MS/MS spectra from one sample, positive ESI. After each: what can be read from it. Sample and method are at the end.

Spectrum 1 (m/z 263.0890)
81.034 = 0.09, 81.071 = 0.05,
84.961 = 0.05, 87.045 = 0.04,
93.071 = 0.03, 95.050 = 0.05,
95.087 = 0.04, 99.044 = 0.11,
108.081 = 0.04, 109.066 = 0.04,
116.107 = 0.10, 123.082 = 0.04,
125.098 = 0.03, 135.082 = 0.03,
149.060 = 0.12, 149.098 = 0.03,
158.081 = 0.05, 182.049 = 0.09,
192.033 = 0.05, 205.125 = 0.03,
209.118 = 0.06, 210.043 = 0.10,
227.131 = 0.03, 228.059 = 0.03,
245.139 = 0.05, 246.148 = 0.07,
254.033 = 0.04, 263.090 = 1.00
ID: C12H16NaO5+; most likely C12H16O5 as [M+Na]+. No structure assigned. Eluted at 1.8 min.

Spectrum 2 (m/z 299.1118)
87.045 = 0.54 "C4H7O2+", 89.060 = 0.23 "C4H9O2+",
95.050 = 0.12 "C6H7O+", 133.086 = 0.16 "C6H13O3+",
164.040 = 0.14, 165.091 = 0.14 "C10H13O2+",
182.052 = 0.41, 185.081 = 0.18 "C9H13O4+",
192.033 = 0.26, 192.078 = 0.28 "C11H12O3+•",
194.057 = 1.00 "C10H10O4+•", 195.064 = 0.16,
197.081 = 0.31 "C10H13O4+", 208.073 = 0.12 "C11H12O4+•",
209.081 = 0.47 "C11H13O4+ (C3H6O3 lost)", 210.043 = 0.47,
219.126 = 0.12, 220.073 = 0.14 "C12H12O4+•",
223.096 = 0.23 "C12H15O4+ (C2H4O3 lost)", 228.054 = 0.15,
235.100 = 0.18, 236.071 = 0.15,
251.091 = 0.37 "C13H15O5+ (CH4O2 lost)", 254.033 = 0.48,
263.091 = 0.29 "C14H15O5+ (2 H2O lost)", 268.070 = 0.14,
272.044 = 0.30, 282.206 = 0.21
ID: Ion formula C14H19O7+; adduct and structure open. A better scan would help confirm this. (p = 0.90). Eluted at 1.8 min.

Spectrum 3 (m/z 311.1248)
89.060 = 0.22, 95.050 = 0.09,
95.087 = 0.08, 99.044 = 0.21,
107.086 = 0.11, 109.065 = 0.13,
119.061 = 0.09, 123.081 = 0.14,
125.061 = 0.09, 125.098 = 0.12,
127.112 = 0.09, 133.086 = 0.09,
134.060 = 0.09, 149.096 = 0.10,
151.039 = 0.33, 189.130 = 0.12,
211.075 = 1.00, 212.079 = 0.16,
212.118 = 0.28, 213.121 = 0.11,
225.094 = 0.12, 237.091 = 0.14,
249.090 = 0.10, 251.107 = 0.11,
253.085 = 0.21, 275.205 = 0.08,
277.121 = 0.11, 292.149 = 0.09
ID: By mass alone: 149.096 C10H13O+, 133.086 C6H13O3+, 127.112 C8H15O+, 123.081 C8H11O+, 119.061 C7H7N2+, 109.065 C7H9O+, 107.086 C8H11+, 99.044 C5H7O2+, 95.050 C6H7O+, 89.060 C4H9O2+. Possible markers: 89.060 (polyethylene glycol unit). Formula candidates: C17H20NaO4+ (score 0.14, explains 75%). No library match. Eluted at 2.2 min.

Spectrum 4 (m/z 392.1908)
85.029 = 0.04 "C4H5O2+", 107.049 = 0.12 "C7H7O+",
135.081 = 0.07 "C9H11O+", 149.023 = 0.32 "C8H5O3+",
150.027 = 0.05, 163.075 = 0.36 "C10H11O2+",
164.079 = 0.05, 167.034 = 0.03,
167.070 = 0.70 "C9H11O3+", 168.073 = 0.08,
195.101 = 0.36 "C11H15O3+", 196.105 = 0.04,
213.112 = 1.00 "C11H17O4+", 214.115 = 0.15
ID: [M+NH4]+ of C17H26O9; a weak lead is Dihydrosyringin, COc1cc(CCCO)cc(OC)c1OC1OC(CO)C(O)C(O)C1O or something close to it. (p = 0.62). Eluted at 1.8 min.
Possible structures for C17H26O9 [M+NH4]+ (probability): Dihydrosyringin, COc1cc(CCCO)cc(OC)c1OC1OC(CO)C(O)C(O)C1O (0.62) | something else (0.38)

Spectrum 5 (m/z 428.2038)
86.097 = 0.14 "C5H12N+", 87.045 = 0.04,
104.107 = 0.85 "C5H14NO+", 105.110 = 0.05,
125.000 = 0.06 "C2H6O4P+", 174.128 = 0.05 "C12H16N+",
184.073 = 1.00 "C5H15NO4P+", 185.077 = 0.06,
410.194 = 0.08 "C17H33NO8P+ (H2O lost)", 428.204 = 0.28 "precursor"
ID: Probably LPC 9:1;O2, C17H34NO9P, as [M+H]+. (p = 0.76). Eluted at 2.3 min.

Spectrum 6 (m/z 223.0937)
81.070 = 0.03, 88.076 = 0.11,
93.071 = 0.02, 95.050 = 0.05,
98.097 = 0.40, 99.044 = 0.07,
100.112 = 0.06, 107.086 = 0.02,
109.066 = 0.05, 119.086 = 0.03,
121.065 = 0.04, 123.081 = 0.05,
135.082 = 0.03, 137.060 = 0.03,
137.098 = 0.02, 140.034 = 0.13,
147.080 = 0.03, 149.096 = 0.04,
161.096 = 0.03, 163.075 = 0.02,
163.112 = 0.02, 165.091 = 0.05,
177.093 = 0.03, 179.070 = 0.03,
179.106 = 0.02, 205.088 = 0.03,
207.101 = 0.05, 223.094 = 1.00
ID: Ion formula C10H16NaO4+; adduct and structure open. A better scan would help confirm this. Eluted at 1.6 min.

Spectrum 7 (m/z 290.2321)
83.050 = 0.15 "C5H7O+", 85.065 = 0.12 "C5H9O+",
95.050 = 0.17 "C6H7O+", 97.065 = 0.12 "C6H9O+",
99.044 = 0.32 "C5H7O2+", 109.065 = 0.18 "C7H9O+",
109.101 = 0.12 "C8H13+", 111.081 = 0.18 "C7H11O+",
123.044 = 0.59 "C7H7O2+", 123.081 = 0.13 "C8H11O+",
125.096 = 0.12 "C8H13O+", 127.076 = 0.74 "C7H11O2+",
133.101 = 0.18 "C10H13+", 139.039 = 1.00,
147.044 = 0.17, 153.091 = 0.25 "C9H13O2+",
165.055 = 0.21, 169.086 = 0.12,
173.133 = 0.13 "C13H17+", 191.143 = 0.12 "C13H19O+ (C2H13NO3 lost)",
195.102 = 0.13, 209.154 = 0.44 "C13H21O2+ (C2H11NO2 lost)",
237.112 = 0.21, 245.165 = 0.14,
255.126 = 0.14, 255.172 = 0.15,
272.227 = 0.13, 290.233 = 0.35 "precursor"
ID: C15H32NO4+; most likely C15H31NO4 as [M+H]+. No structure assigned. A better scan would help confirm this. (p = 0.72). Eluted at 2.2 min.

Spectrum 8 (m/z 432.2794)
85.029 = 0.04 "C4H5O2+", 87.045 = 0.05 "C4H7O2+",
89.060 = 1.00 "C4H9O2+ (*CCOCCO)", 90.063 = 0.05,
133.086 = 0.71 "C6H13O3+ (*CCOCCOCCO)", 134.089 = 0.05,
145.049 = 0.03, 177.112 = 0.21 "C8H17O4+ (*CCOCCOCCOCCO)",
221.138 = 0.03, 303.086 = 0.04,
415.253 = 0.19 "C18H39O10+ (NH3 lost)", 416.257 = 0.05
ID: Likely Nonaethylene glycol, OCCOCCOCCOCCOCCOCCOCCOCCOCCO (C18H38O10, [M+NH4]+). (p = 0.87). Eluted at 2.2 min.
Possible structures for C18H38O10 [M+NH4]+ (probability): Nonaethylene glycol, OCCOCCOCCOCCOCCOCCOCCOCCOCCO (0.87) | something else (0.13)

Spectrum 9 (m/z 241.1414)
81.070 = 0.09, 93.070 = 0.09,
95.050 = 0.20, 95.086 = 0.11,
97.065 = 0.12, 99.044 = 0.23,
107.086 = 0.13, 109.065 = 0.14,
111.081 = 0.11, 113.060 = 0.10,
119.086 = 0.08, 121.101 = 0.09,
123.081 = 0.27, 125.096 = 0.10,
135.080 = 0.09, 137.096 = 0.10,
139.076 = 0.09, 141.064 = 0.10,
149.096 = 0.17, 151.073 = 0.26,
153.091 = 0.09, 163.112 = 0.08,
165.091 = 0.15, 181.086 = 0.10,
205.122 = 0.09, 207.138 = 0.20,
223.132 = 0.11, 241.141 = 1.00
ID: By mass alone: 135.080 C9H11O+. Formula candidates: C11H22NaO4+ (score 0.12, explains 81%). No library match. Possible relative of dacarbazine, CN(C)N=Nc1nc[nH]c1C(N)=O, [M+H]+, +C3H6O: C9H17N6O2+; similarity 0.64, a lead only. Eluted at 2.0 min.

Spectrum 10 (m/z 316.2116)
81.034 = 0.06 "C5H5O+", 81.070 = 0.05 "C6H9+",
84.081 = 0.03, 87.045 = 0.03,
102.092 = 1.00 "C5H12NO+", 103.095 = 0.06,
115.039 = 0.06 "C5H7O3+", 116.144 = 0.07 "C7H18N+",
123.117 = 0.23 "C9H15+", 128.107 = 0.04,
153.054 = 0.03, 167.070 = 0.05 "C9H11O3+",
170.057 = 0.09, 178.062 = 0.04,
180.010 = 0.07, 182.058 = 0.07,
185.081 = 0.10 "C9H13O4+", 194.057 = 0.18,
197.081 = 0.17, 209.081 = 0.13,
221.081 = 0.05, 223.096 = 0.03,
227.091 = 0.04, 235.096 = 0.04,
251.091 = 0.06, 263.091 = 0.16,
281.102 = 0.06, 316.212 = 0.52 "precursor"
ID: C16H30NO5+; most likely C16H29NO5 as [M+H]+. No structure assigned. A better scan would help confirm this. (p = 0.85). Eluted at 1.8 min.
Possible structures for C16H29NO5 [M+H]+ (probability): COC(=O)CCC(=O)OCCN1C(C)(C)CC(O)CC1(C)C (0.09) | CC1(C)CC(OC(=O)CCCC(=O)O)CC(C)(C)N1CCO (in silico) (0.03) | something else (0.88)

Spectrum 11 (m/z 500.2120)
137.060 = 1.00 "C8H9O2+", 138.063 = 0.10
ID: [M+NH4]+ of C23H30O11; a weak lead is COc1cc(C(CO)C(O)c2ccc(OC3OC(CO)C(O)C(O)C3O)c(OC)c2)ccc1O or something close to it. (p = 0.51). Eluted at 1.7 min.
Possible structures for C23H30O11 [M+NH4]+ (probability): Hovetrichoside A, COc1cc(C(CO)C(OC2OC(CO)C(O)C(O)C2O)c2ccc(O)c(OC)c2)ccc1O (0.12) | COc1cc(C(CO)C(O)c2ccc(OC3OC(CO)C(O)C(O)C3O)c(OC)c2)ccc1O (0.11) | something else (0.77)

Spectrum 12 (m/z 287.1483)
95.050 = 0.03, 99.044 = 0.04,
101.060 = 0.04, 105.070 = 0.03,
107.049 = 0.29 "C7H7O+", 109.065 = 0.03,
114.091 = 0.05, 123.044 = 0.11 "C7H7O2+",
128.071 = 0.04, 135.044 = 0.06 "C8H7O2+",
135.080 = 0.16 "C9H11O+", 139.039 = 0.07 "C7H7O3+",
149.096 = 0.04 "C10H13O+", 151.039 = 0.03,
163.039 = 0.03, 163.075 = 0.48,
164.079 = 0.06, 167.070 = 1.00 "C9H11O3+",
168.074 = 0.11, 193.086 = 0.05 "C11H13O3+ (C3H10O3 lost)",
195.101 = 0.39 "C11H15O3+ (C3H8O3 lost)", 196.105 = 0.06,
207.138 = 0.08 "C13H19O2+ (CH4O4 lost)", 211.097 = 0.08 "C11H15O4+ (C3H8O2 lost)",
213.112 = 0.37 "C11H17O4+ (C3H6O2 lost)", 214.115 = 0.06
ID: C14H23O6+; most likely C14H22O6 as [M+H]+. No structure assigned. (p = 0.88). Eluted at 2.1 min.
Possible structures for C14H22O6 [M+H]+ (probability): COc1cc(CCCO)cc(OC)c1OC(CO)CO (0.14) | something else (0.86)

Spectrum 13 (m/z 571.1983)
167.070 = 0.07 "C9H11O3+", 181.049 = 1.00 "C9H9O4+",
182.053 = 0.11, 199.060 = 0.04 "C9H11O5+",
205.086 = 0.03, 219.101 = 0.26 "C13H15O3+",
220.105 = 0.06, 239.091 = 0.03,
319.118 = 0.03
ID: C26H35O14+; most likely C26H34O14 as [M+H]+. No structure assigned. (p = 0.88). Eluted at 2.3 min.

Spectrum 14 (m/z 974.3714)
87.045 = 0.04 "C4H7O2+", 97.029 = 0.05 "C5H5O2+",
115.039 = 0.10 "C5H7O3+", 133.049 = 0.05 "C5H9O4+",
153.057 = 0.10, 167.070 = 0.04,
170.057 = 0.03, 185.081 = 1.00 "C9H13O4+",
186.084 = 0.10, 194.060 = 0.07 "C13H8NO+",
197.081 = 0.08 "C10H13O4+", 209.081 = 0.23 "C11H13O4+",
227.091 = 0.17 "C11H15O5+", 251.096 = 0.04,
263.091 = 0.06 "C14H15O5+", 281.102 = 0.18 "C14H17O6+",
299.112 = 0.05 "C14H19O7+", 311.118 = 0.03,
317.123 = 0.07 "C14H21O8+", 347.134 = 0.04,
498.158 = 0.04
ID: Ion formula probably C40H64NO26+. (p = 0.67). Eluted at 1.9 min.

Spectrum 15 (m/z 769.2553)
123.044 = 0.46 "C7H7O2+", 124.048 = 0.03,
139.039 = 1.00 "C7H7O3+", 140.042 = 0.07,
147.044 = 0.14 "C9H7O2+", 151.039 = 0.04,
153.055 = 0.10 "C8H9O3+", 165.054 = 0.22 "C9H9O3+",
185.081 = 0.79 "C9H13O4+", 186.084 = 0.09,
207.065 = 0.07 "C11H11O4+", 263.091 = 0.03,
291.086 = 0.38 "C15H15O6+", 292.090 = 0.06
ID: Ion formula probably C35H45O19+. (p = 0.67). Eluted at 1.8 min.

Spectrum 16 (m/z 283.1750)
89.060 = 1.00 "C4H9O2+ (*CCOCCO)", 90.063 = 0.05,
94.065 = 0.05, 119.060 = 0.18,
120.081 = 0.03, 133.086 = 0.49 "C6H13O3+ (*CCOCCOCCO)",
134.089 = 0.04, 148.075 = 0.87,
149.079 = 0.05, 177.112 = 0.11 "C8H17O4+ (*CCOCCOCCOCCO)",
195.091 = 0.10, 212.118 = 0.11,
266.128 = 0.04, 283.175 = 0.09 "precursor"
ID: Likely Hexaethylene glycol, OCCOCCOCCOCCOCCOCCO (C12H26O7, [M+H]+). Likely class: Organooxygen compounds. A better scan would help confirm this. (p = 0.81). Eluted at 1.6 min.
Possible structures for C12H26O7 [M+H]+ (probability): Hexaethylene glycol, OCCOCCOCCOCCOCCOCCO (0.81) | something else (0.19)

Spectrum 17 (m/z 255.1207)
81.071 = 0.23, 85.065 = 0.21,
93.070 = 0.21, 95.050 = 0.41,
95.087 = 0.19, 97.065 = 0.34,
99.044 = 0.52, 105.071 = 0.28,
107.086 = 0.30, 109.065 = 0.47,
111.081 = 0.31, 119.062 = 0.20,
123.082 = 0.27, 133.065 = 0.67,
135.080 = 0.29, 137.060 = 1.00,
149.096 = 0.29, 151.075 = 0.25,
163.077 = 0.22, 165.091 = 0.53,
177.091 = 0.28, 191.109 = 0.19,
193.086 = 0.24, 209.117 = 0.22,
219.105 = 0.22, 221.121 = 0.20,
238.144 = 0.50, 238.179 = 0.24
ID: By mass alone: 135.080 C9H11O+, 111.081 C7H11O+, 99.044 C5H7O2+, 97.065 C6H9O+, 93.070 C7H9+, 85.065 C5H9O+. No confident formula. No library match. Eluted at 1.9 min.

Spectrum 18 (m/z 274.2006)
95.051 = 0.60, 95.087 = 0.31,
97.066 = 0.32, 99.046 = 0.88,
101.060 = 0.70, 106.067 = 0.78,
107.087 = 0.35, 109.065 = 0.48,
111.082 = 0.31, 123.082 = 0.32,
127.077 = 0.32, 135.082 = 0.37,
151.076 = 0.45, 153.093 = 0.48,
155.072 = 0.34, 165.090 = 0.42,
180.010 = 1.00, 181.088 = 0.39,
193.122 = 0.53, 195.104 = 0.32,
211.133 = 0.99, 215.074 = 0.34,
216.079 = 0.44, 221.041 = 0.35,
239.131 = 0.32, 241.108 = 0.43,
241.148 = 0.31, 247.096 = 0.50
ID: By mass alone: 101.060 C5H9O2+. No confident formula. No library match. Eluted at 1.9 min.

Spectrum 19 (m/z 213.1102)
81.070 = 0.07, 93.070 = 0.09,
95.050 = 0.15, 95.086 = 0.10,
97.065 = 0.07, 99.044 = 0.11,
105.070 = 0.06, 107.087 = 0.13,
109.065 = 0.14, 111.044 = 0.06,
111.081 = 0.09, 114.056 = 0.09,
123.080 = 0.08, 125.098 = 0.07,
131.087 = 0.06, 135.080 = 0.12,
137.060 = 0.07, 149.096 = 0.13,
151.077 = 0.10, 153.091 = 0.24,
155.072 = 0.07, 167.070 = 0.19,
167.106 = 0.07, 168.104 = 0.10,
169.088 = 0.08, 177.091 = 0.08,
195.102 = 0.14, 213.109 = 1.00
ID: Ion formula probably C9H18NaO4+. This spectrum alone may not be enough to confirm it. Eluted at 1.7 min.

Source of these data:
Species named by the depositors: Bike
Acquired on: Q Exactive
Preparation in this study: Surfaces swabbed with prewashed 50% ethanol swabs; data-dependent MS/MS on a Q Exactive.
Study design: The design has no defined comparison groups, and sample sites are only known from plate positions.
Material: swab of bike, helmet or lock surface
Extract: 50% ethanol swab
Setting: bike and helmet surfaces
Data set: Wide MS Course Human Habitat Group 1
